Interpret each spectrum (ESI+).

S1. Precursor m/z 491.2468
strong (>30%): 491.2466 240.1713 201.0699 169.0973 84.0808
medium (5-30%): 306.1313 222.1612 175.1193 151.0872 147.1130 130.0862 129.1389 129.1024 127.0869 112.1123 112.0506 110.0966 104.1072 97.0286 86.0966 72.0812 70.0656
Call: By mass alone: 169.0973 C8H13N2O2+, 151.0872 C8H11N2O+, 147.1130 C6H15N2O2+, 130.0862 C6H12NO2+, 129.1389 C7H17N2+, 129.1024 C6H13N2O+, 127.0869 C6H11N2O+, 112.1123 C7H14N+, 112.0506 C4H6N3O+, 110.0966 C7H12N+, 104.1072 C5H14NO+, 97.0286 C5H5O2+, 86.0966 C5H12N+, 84.0808 C5H10N+, 72.0812 C4H10N+, 70.0656 C4H8N+. Commonly read as 104.1072 (choline), 86.0966 (leucine or isoleucine immonium), 84.0808 (lysine or pipecolate immonium), though other structures fit. No confident formula. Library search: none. Observed at 0.3 min.

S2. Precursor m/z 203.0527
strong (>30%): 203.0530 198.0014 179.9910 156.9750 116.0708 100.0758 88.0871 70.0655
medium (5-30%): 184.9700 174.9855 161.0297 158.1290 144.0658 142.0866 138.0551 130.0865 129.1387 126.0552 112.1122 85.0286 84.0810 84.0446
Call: By mass alone: 138.0551 C7H8NO2+, 126.0552 C6H8NO2+, 84.0446 C4H6NO+. Commonly read as 84.0446 (glutamate or glutamine fragment), though other structures fit. No confident formula. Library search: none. Observed at 0.3 min.

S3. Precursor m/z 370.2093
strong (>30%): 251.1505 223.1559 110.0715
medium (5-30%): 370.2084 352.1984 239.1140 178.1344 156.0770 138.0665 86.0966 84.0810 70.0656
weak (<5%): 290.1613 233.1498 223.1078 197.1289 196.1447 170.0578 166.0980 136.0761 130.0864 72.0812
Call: Tentatively CCC(C)C(NC(=O)C(N)Cc1cnc[nH]1)C(=O)NC(C(=O)O)C(C)O or a related isomer (C16H27N5O5, [M+H]+). (p = 0.51). Observed at 0.4 min.
Assigned peaks: 70.0656 C4H8N+; 84.0810 C5H10N+; 86.0966 C5H12N+; 110.0715 C5H8N3+; 138.0665 C6H8N3O+; 156.0770 C6H10N3O2+; 178.1344 C10H16N3+ loss of C6H12N2O5; 223.1559 C11H19N4O+ loss of C5H9NO4; 239.1140 C10H15N4O3+ loss of C6H13NO2; 251.1505 C12H19N4O2+ loss of C4H9NO3; 290.1613 C14H20N5O2+ loss of C2H8O3; 352.1984 C16H26N5O4+ loss of H2O; 370.2084 precursor

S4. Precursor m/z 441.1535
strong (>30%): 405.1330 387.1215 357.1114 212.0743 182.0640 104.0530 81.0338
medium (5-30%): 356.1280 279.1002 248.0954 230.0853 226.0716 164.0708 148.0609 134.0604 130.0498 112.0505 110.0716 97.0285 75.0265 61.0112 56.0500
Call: C16H29N2O10S+; most likely C16H28N2O10S as [M+H]+. No structure assigned. (p = 0.87). Observed at 0.4 min.
Structure candidates for C16H28N2O10S [M+H]+, most likely first: CSCCC(NCC(=O)C(O)C(O)C(O)CO)C(=O)NC(CCC(=O)O)C(=O)O (in silico) 0.19; not listed 0.81
Assigned peaks: 56.0500 C3H6N+; 61.0112 C2H5S+; 75.0265 C3H7S+; 81.0338 C5H5O+; 97.0285 C5H5O2+; 104.0530 C4H10NS+; 130.0498 C5H8NO3+; 134.0604 C8H8NO+; 148.0609 C5H10NO4+; 164.0708 C9H10NO2+; 182.0640 C9H12NOS+; 212.0743 C10H14NO2S+; 226.0716 C10H12NO5+; 230.0853 C10H16NO3S+; 248.0954 C10H18NO4S+ loss of C6H11NO6; 279.1002 C10H19N2O5S+ loss of C6H10O5; 357.1114 C15H21N2O6S+ loss of CH8O4; 387.1215 C16H23N2O7S+ loss of 3 H2O; 405.1330 C16H25N2O8S+ loss of 2 H2O

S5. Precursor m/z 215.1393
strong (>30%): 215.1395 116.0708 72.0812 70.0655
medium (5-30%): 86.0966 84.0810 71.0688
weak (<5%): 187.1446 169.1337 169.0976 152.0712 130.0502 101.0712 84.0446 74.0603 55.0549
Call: [M+H]+ of C10H18N2O3; probably Valylproline, CC(C)C(N)C(=O)N1CCCC1C(=O)O or a near isomer. (p = 0.73). Observed at 0.4 min.
Structure candidates for C10H18N2O3 [M+H]+, most likely first: Valylproline, CC(C)C(N)C(=O)N1CCCC1C(=O)O 0.73; not listed 0.27
Assigned peaks: 70.0655 C4H8N+ loss of C6H11NO3; 72.0812 C4H10N+ loss of C6H9NO3; 84.0446 C4H6NO+ loss of C6H13NO2; 84.0810 C5H10N+ loss of C5H9NO3; 86.0966 C5H12N+ loss of C5H7NO3; 116.0708 C5H10NO2+ loss of C5H9NO; 187.1446 C9H19N2O2+ loss of CO; 215.1395 precursor

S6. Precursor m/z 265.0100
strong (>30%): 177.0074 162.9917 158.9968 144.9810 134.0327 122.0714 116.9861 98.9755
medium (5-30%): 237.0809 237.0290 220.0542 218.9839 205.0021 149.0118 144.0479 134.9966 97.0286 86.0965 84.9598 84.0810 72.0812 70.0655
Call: By mass alone: 97.0286 C5H5O2+. No confident formula. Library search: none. Observed at 0.2 min.

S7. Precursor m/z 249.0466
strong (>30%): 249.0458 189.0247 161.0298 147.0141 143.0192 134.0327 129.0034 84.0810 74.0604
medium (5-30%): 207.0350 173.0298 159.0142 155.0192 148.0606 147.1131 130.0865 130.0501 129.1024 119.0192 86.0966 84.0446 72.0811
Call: Neutral losses: C2H4O2 to 189.0247. By mass alone: 130.0501 C5H8NO3+, 84.0446 C4H6NO+, 74.0604 C3H8NO+. No confident formula. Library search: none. Observed at 0.2 min.

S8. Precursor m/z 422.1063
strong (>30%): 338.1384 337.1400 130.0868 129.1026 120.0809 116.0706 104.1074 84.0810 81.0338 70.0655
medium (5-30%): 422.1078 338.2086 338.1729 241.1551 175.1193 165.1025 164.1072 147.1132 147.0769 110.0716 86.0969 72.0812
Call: By mass alone: 165.1025 C9H13N2O+, 164.1072 C10H14NO+, 147.1132 C6H15N2O2+, 147.0769 C5H11N2O3+, 130.0868 C6H12NO2+, 129.1026 C6H13N2O+, 120.0809 C8H10N+, 116.0706 C5H10NO2+, 110.0716 C5H8N3+, 104.1074 C5H14NO+, 86.0969 C5H12N+, 84.0810 C5H10N+, 81.0338 C5H5O+, 72.0812 C4H10N+, 70.0655 C4H8N+. Commonly read as 120.0809 (phenylalanine immonium), 110.0716 (histidine immonium), 104.1074 (choline), though other structures fit. No confident formula. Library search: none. Observed at 0.3 min.

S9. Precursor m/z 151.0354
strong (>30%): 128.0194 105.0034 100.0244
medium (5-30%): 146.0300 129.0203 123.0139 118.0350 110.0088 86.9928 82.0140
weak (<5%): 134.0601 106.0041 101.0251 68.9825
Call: Likely magnesium adduct ion: MgC5H7N2O2+. (p = 0.79). Observed at 0.2 min.

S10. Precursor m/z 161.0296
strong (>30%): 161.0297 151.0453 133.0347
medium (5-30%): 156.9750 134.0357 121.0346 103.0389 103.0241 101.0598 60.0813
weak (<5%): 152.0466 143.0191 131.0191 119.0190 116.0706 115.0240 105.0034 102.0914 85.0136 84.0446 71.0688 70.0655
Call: Likely magnesium adduct ion: MgC4H9O5+. (p = 0.94). Observed at 0.2 min.

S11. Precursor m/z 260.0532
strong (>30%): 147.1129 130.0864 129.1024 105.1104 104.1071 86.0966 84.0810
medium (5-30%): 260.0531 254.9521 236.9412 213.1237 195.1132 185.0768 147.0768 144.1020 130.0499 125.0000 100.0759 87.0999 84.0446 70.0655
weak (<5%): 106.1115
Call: Tentative composition C6H15NO8P+. The call may need more than this one scan. (p = 0.74). Observed at 0.3 min.
Structure candidates for C6H14NO8P [M+H]+, most likely first: glycero-3-phosphoserine, NC(COP(=O)(O)OCC(O)CO)C(=O)O 0.46; not listed 0.54
Assigned peaks: 70.0655 C4H8N+ loss of C2H7O8P; 84.0446 C4H6NO+ loss of C2H9O7P; 84.0810 C5H10N+ loss of CH5O8P; 86.0966 C5H12N+ loss of CH3O8P; 100.0759 C5H10NO+ loss of CH5O7P; 104.1071 C5H14NO+ loss of CHO7P; 125.0000 C2H6O4P+ loss of C4H9NO4; 130.0499 C5H8NO3+ loss of CH7O5P; 130.0864 C6H12NO2+ loss of H3O6P; 260.0531 precursor

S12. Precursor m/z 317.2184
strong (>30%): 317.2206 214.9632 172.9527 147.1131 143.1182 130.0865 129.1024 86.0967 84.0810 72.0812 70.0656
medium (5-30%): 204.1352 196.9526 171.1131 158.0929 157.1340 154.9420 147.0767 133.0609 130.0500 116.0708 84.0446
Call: Tentatively isoleucylglycyllysine, CCC(C)C(N)C(=O)NCC(=O)NC(CCCCN)C(=O)O or a related isomer (C14H28N4O4, [M+H]+). (p = 0.51). Observed at 0.3 min.
Structure candidates for C14H28N4O4 [M+H]+, most likely first: leucylglycyllysine, CC(C)CC(N)C(=O)NCC(=O)NC(CCCCN)C(=O)O 0.09; isoleucylglycyllysine, CCC(C)C(N)C(=O)NCC(=O)NC(CCCCN)C(=O)O 0.07; glycylisoleucyllysine, CCC(C)C(NC(=O)CN)C(=O)NC(CCCCN)C(=O)O 0.04; not listed 0.80
Assigned peaks: 70.0656 C4H8N+; 72.0812 C4H10N+; 84.0446 C4H6NO+; 84.0810 C5H10N+; 86.0967 C5H12N+; 116.0708 C5H10NO2+; 129.1024 C6H13N2O+ loss of C8H16N2O3; 130.0500 C5H8NO3+ loss of C9H21N3O; 130.0865 C6H12NO2+ loss of C8H17N3O2; 133.0609 C4H9N2O3+ loss of C10H20N2O; 143.1182 C7H15N2O+ loss of C7H14N2O3; 147.0767 C5H11N2O3+ loss of C9H18N2O; 147.1131 C6H15N2O2+ loss of C8H14N2O2; 157.1340 C8H17N2O+ loss of C6H12N2O3; 158.0929 C6H12N3O2+ loss of C8H17NO2; 171.1131 C8H15N2O2+ loss of C6H14N2O2; 204.1352 C8H18N3O3+ loss of C6H11NO; 317.2206 precursor

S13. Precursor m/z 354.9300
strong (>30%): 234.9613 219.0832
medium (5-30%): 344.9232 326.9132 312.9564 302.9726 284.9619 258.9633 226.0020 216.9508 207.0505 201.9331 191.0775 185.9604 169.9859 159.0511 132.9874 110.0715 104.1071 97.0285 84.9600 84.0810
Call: By mass alone: 110.0715 C5H8N3+, 104.1071 C5H14NO+, 97.0285 C5H5O2+, 84.0810 C5H10N+. Commonly read as 104.1071 (choline), though other structures fit. No confident formula. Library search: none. Observed at 0.2 min.

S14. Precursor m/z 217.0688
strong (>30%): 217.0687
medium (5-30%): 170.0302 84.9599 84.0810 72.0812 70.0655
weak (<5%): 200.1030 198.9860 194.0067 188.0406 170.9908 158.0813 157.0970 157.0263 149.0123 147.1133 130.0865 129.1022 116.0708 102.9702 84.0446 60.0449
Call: By mass alone: 84.0446 C4H6NO+, 70.0655 C4H8N+, 60.0449 C2H6NO+. Commonly read as 84.0446 (glutamate or glutamine fragment), 70.0655 (proline immonium), though other structures fit. No confident formula. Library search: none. Observed at 0.2 min.

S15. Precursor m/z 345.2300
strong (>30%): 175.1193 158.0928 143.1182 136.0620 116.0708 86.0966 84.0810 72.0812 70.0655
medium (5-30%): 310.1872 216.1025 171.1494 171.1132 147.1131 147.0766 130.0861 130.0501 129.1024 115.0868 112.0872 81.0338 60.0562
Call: By mass alone: 171.1494 C9H19N2O+, 171.1132 C8H15N2O2+, 158.0928 C6H12N3O2+, 147.1131 C6H15N2O2+, 143.1182 C7H15N2O+, 136.0620 C5H6N5+, 130.0501 C5H8NO3+, 129.1024 C6H13N2O+, 116.0708 C5H10NO2+, 115.0868 C5H11N2O+, 112.0872 C5H10N3+, 86.0966 C5H12N+, 84.0810 C5H10N+, 81.0338 C5H5O+, 72.0812 C4H10N+, 70.0655 C4H8N+. Commonly read as 136.0620 (protonated adenine), 86.0966 (leucine or isoleucine immonium), 84.0810 (lysine or pipecolate immonium), though other structures fit. No confident formula. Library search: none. Observed at 0.3 min.

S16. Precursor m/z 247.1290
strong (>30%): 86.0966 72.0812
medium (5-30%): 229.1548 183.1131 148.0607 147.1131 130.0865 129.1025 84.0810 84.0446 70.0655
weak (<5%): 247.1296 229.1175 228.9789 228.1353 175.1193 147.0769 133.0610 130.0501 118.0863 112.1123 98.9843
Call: C10H19N2O5+; most likely C10H18N2O5 as [M+H]+. No structure assigned. (p = 0.97). Observed at 0.3 min.
Structure candidates for C10H18N2O5 [M+H]+, most likely first: Ile-Asp, CCC(C)C(N)C(=O)NC(CC(=O)O)C(=O)O 0.13; Leu-Asp, CC(C)CC(N)C(=O)NC(CC(=O)O)C(=O)O 0.11; Asp-Ile, CCC(C)C(NC(=O)C(N)CC(=O)O)C(=O)O 0.07; not listed 0.69
Assigned peaks: 70.0655 C4H8N+ loss of C6H11NO5; 72.0812 C4H10N+ loss of C6H9NO5; 84.0446 C4H6NO+ loss of C6H13NO4; 84.0810 C5H10N+ loss of C5H9NO5; 86.0966 C5H12N+ loss of C5H7NO5; 129.1025 C6H13N2O+ loss of C4H6O4; 130.0501 C5H8NO3+ loss of C5H11NO2; 130.0865 C6H12NO2+ loss of C4H7NO3; 147.0769 C5H11N2O3+ loss of C5H8O2; 147.1131 C6H15N2O2+ loss of C4H4O3; 148.0607 C5H10NO4+ loss of C5H9NO; 183.1131 C9H15N2O2+ loss of CH2O2 + H2O; 247.1296 precursor

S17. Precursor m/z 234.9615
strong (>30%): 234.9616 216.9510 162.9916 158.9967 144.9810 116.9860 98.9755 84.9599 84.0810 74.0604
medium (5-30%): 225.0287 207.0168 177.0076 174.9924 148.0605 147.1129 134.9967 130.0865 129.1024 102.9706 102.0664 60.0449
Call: Reads as inorganic or metal-containing ion. A better scan would help confirm this. (p = 0.78). Observed at 0.2 min.

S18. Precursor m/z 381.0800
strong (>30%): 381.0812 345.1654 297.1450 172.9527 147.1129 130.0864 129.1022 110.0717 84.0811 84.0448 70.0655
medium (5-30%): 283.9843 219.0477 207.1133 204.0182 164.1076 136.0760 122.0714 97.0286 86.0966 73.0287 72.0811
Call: By mass alone: 164.1076 C10H14NO+, 147.1129 C6H15N2O2+, 136.0760 C8H10NO+, 130.0864 C6H12NO2+, 129.1022 C6H13N2O+, 122.0714 C6H8N3+, 110.0717 C5H8N3+, 97.0286 C5H5O2+, 86.0966 C5H12N+, 84.0811 C5H10N+, 84.0448 C4H6NO+, 73.0287 C3H5O2+, 72.0811 C4H10N+, 70.0655 C4H8N+. Commonly read as 136.0760 (tyrosine immonium), 110.0717 (histidine immonium), 86.0966 (leucine or isoleucine immonium), though other structures fit. No confident formula. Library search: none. Observed at 0.3 min.

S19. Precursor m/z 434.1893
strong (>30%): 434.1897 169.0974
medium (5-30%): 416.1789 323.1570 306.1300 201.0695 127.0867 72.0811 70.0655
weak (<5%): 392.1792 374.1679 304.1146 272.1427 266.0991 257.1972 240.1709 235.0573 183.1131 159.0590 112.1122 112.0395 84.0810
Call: C17H32N5O4S2+; most likely C17H31N5O4S2 as [M+H]+. No structure assigned. (p = 0.87). Observed at 0.4 min.
Assigned peaks: 70.0655 C4H8N+; 72.0811 C4H10N+; 84.0810 C5H10N+; 112.0395 C5H6NO2+; 112.1122 C7H14N+; 127.0867 C6H11N2O+; 159.0590 C6H11N2OS+; 169.0974 C8H13N2O2+; 183.1131 C9H15N2O2+; 240.1709 C12H22N3O2+ loss of C5H10N2O2S2; 257.1972 C12H25N4O2+ loss of C5H7NO2S2; 266.0991 C9H20N3O2S2+ loss of C8H12N2O2; 272.1427 C12H22N3O2S+ loss of C5H10N2O2S; 304.1146 C12H22N3O2S2+ loss of C5H10N2O2; 306.1300 C12H24N3O2S2+ loss of C5H8N2O2; 323.1570 C12H27N4O2S2+ loss of C5H5NO2; 374.1679 C15H28N5O2S2+ loss of C2H4O2; 392.1792 C15H30N5O3S2+ loss of C2H2O; 416.1789 C17H30N5O3S2+ loss of H2O; 434.1897 precursor

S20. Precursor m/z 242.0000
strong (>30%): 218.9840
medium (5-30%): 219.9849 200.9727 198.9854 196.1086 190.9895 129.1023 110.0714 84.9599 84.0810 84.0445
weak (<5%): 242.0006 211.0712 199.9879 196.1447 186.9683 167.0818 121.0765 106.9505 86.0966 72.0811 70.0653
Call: Reads as inorganic or metal-containing ion. A better scan would help confirm this. (p = 0.78). Observed at 0.2 min.

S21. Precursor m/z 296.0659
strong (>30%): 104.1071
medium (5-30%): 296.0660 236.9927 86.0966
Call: Likely Glycero-3-phosphocholine, C[N+](C)(C)CCOP(=O)([O-])OCC(O)CO (C8H20NO6P, [M+K]+). (p = 0.87). Observed at 0.3 min.
Structure candidates for C8H20NO6P [M+K]+, most likely first: Glycero-3-phosphocholine, C[N+](C)(C)CCOP(=O)([O-])OCC(O)CO 0.87; not listed 0.13
Assigned peaks: 86.0966 C5H12N+; 104.1071 C5H14NO+ choline; 236.9927 C5H11KO6P+ from *CCOP(=O)([O-])OCC(O)CO; 296.0660 precursor

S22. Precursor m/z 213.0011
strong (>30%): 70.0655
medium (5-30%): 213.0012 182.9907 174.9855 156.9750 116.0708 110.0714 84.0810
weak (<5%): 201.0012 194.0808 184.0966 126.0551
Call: No confident formula. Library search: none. Observed at 0.3 min.

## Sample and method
Organism or sample type: Mus musculus
Mass spectrometer: Q Exactive
Sample: method: reverse phase C18, positive ESI, Q Exactive; extract: methanol-water (1:1)
Project: ABX 3D Mouse Plates 1-16
